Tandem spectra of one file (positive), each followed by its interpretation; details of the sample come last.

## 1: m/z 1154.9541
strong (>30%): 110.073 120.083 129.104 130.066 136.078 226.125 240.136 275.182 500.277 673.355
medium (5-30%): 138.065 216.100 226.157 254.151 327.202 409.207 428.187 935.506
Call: Unknown. Elutes at 7.0 min.

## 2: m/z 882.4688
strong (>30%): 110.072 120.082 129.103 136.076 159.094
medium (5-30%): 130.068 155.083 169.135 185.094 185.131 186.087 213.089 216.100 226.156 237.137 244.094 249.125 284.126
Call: By mass alone: 169.135 C9H17N2O+, 136.076 C8H10NO+. Commonly read as 136.076 (tyrosine immonium), though other structures fit. Elutes at 7.0 min.

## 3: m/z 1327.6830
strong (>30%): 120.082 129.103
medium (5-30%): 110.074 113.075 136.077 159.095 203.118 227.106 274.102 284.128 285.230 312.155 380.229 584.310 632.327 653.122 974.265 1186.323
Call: By mass alone: 136.077 C8H10NO+, 120.082 C8H10N+. Commonly read as 136.077 (tyrosine immonium), 120.082 (phenylalanine immonium), though other structures fit. Elutes at 7.1 min.

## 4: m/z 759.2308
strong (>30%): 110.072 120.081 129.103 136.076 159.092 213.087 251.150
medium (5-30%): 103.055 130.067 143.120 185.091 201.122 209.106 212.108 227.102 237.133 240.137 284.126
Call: By mass alone: 129.103 C6H13N2O+, 120.081 C8H10N+. Commonly read as 120.081 (phenylalanine immonium), though other structures fit. Elutes at 7.1 min.

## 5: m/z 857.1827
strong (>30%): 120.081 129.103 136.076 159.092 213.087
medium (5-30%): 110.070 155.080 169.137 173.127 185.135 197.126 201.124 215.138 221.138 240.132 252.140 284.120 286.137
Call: By mass alone: 136.076 C8H10NO+, 129.103 C6H13N2O+, 120.081 C8H10N+. Commonly read as 136.076 (tyrosine immonium), 120.081 (phenylalanine immonium), though other structures fit. Elutes at 7.1 min.

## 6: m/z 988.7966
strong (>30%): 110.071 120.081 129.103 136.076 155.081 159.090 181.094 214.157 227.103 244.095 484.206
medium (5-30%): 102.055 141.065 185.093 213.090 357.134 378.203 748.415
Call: By mass alone: 129.103 C6H13N2O+, 120.081 C8H10N+, 102.055 C4H8NO2+. Commonly read as 120.081 (phenylalanine immonium), though other structures fit. Elutes at 7.1 min.

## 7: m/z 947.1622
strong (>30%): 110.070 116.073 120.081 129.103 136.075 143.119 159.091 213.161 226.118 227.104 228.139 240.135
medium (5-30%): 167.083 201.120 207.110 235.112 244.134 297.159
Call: By mass alone: 143.119 C7H15N2O+, 129.103 C6H13N2O+, 120.081 C8H10N+. Commonly read as 120.081 (phenylalanine immonium), though other structures fit. Elutes at 7.1 min.

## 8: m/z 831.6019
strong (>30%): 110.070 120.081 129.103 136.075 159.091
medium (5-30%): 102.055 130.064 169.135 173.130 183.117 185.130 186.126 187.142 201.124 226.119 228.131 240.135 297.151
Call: By mass alone: 129.103 C6H13N2O+, 120.081 C8H10N+, 102.055 C4H8NO2+. Commonly read as 120.081 (phenylalanine immonium), though other structures fit. Elutes at 7.2 min.

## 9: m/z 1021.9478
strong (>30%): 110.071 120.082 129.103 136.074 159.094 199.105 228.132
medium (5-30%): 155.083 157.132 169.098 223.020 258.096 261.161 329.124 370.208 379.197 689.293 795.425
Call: By mass alone: 129.103 C6H13N2O+. Elutes at 7.2 min.

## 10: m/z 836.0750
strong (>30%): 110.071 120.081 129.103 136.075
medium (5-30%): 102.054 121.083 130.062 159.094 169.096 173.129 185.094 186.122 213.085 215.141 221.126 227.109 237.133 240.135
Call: By mass alone: 120.081 C8H10N+, 102.054 C4H8NO2+. Commonly read as 120.081 (phenylalanine immonium), though other structures fit. Elutes at 7.2 min.

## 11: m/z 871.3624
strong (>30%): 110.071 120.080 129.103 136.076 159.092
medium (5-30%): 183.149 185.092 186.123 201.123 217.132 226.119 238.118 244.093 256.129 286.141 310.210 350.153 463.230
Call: By mass alone: 129.103 C6H13N2O+, 120.080 C8H10N+. Commonly read as 120.080 (phenylalanine immonium), though other structures fit. Elutes at 7.2 min.

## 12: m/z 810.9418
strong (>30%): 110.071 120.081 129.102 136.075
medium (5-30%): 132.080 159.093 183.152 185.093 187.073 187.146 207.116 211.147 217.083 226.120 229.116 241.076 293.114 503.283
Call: By mass alone: 120.081 C8H10N+. Commonly read as 120.081 (phenylalanine immonium), though other structures fit. Elutes at 7.2 min.

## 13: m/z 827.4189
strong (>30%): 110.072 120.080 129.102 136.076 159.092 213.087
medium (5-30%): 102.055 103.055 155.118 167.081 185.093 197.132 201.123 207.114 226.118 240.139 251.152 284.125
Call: By mass alone: 155.118 C8H15N2O+, 136.076 C8H10NO+, 120.080 C8H10N+, 103.055 C8H7+, 102.055 C4H8NO2+. Commonly read as 136.076 (tyrosine immonium), 120.080 (phenylalanine immonium), though other structures fit. Elutes at 7.2 min.

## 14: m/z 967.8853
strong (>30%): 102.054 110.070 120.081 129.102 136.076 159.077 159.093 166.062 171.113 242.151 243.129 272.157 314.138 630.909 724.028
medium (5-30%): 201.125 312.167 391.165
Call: By mass alone: 136.076 C8H10NO+, 120.081 C8H10N+, 102.054 C4H8NO2+. Commonly read as 136.076 (tyrosine immonium), 120.081 (phenylalanine immonium), though other structures fit. Elutes at 7.3 min.

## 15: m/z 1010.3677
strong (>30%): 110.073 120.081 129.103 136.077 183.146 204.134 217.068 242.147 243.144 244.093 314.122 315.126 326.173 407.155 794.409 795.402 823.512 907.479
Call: By mass alone: 129.103 C6H13N2O+, 120.081 C8H10N+. Commonly read as 120.081 (phenylalanine immonium), though other structures fit. Elutes at 7.3 min.

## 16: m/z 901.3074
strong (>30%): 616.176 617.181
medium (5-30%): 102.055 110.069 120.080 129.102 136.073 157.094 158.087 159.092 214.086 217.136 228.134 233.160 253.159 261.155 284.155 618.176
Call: By mass alone: 120.080 C8H10N+, 102.055 C4H8NO2+. Commonly read as 120.080 (phenylalanine immonium), though other structures fit. Elutes at 7.5 min.

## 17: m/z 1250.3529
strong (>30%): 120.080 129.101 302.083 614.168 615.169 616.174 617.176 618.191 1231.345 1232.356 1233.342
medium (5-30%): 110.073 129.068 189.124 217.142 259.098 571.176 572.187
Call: By mass alone: 120.080 C8H10N+. Commonly read as 120.080 (phenylalanine immonium), though other structures fit. Elutes at 7.5 min.

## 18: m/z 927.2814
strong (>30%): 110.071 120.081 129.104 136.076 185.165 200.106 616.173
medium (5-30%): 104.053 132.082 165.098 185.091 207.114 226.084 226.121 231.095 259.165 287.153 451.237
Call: By mass alone: 136.076 C8H10NO+, 120.081 C8H10N+. Commonly read as 136.076 (tyrosine immonium), 120.081 (phenylalanine immonium), though other structures fit. Elutes at 7.6 min.

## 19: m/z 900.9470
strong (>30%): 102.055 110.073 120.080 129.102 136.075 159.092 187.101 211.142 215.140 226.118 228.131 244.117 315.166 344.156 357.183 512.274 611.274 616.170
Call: By mass alone: 120.080 C8H10N+, 102.055 C4H8NO2+. Commonly read as 120.080 (phenylalanine immonium), though other structures fit. Elutes at 7.8 min.

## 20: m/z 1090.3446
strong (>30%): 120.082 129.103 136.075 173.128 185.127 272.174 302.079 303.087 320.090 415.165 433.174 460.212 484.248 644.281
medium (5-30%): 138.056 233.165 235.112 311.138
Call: By mass alone: 129.103 C6H13N2O+, 120.082 C8H10N+. Commonly read as 120.082 (phenylalanine immonium), though other structures fit. Elutes at 7.8 min.

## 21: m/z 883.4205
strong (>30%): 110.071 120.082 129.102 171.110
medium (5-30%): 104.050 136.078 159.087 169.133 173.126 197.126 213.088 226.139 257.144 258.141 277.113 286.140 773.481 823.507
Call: By mass alone: 120.082 C8H10N+, 104.050 C7H6N+. Commonly read as 120.082 (phenylalanine immonium), though other structures fit. Elutes at 8.0 min.

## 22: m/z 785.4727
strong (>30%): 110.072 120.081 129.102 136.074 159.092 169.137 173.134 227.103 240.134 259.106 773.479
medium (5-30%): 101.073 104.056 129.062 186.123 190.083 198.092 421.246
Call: By mass alone: 120.081 C8H10N+. Commonly read as 120.081 (phenylalanine immonium), though other structures fit. Elutes at 8.0 min.

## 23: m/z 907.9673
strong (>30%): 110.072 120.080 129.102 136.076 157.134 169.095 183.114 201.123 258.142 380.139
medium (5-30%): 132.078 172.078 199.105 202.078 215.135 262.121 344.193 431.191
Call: By mass alone: 157.134 C8H17N2O+, 136.076 C8H10NO+, 120.080 C8H10N+. Commonly read as 136.076 (tyrosine immonium), 120.080 (phenylalanine immonium), though other structures fit. Elutes at 8.1 min.

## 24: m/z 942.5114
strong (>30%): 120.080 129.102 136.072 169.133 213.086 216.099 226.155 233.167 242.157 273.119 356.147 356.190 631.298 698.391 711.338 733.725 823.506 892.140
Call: By mass alone: 120.080 C8H10N+. Commonly read as 120.080 (phenylalanine immonium), though other structures fit. Elutes at 8.1 min.

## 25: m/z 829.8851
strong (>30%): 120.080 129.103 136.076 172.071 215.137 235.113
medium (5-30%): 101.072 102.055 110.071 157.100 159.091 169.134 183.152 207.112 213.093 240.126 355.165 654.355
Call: By mass alone: 169.134 C9H17N2O+, 120.080 C8H10N+, 102.055 C4H8NO2+. Commonly read as 120.080 (phenylalanine immonium), though other structures fit. Elutes at 8.1 min.

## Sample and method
Species: Homo sapiens
Acquired on: maXis
Study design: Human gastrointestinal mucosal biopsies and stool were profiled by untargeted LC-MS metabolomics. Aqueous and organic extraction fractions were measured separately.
Run details: method: aqueous extract, maXis; material: gastrointestinal mucosal biopsy or stool
Data set: Human dataset
Repository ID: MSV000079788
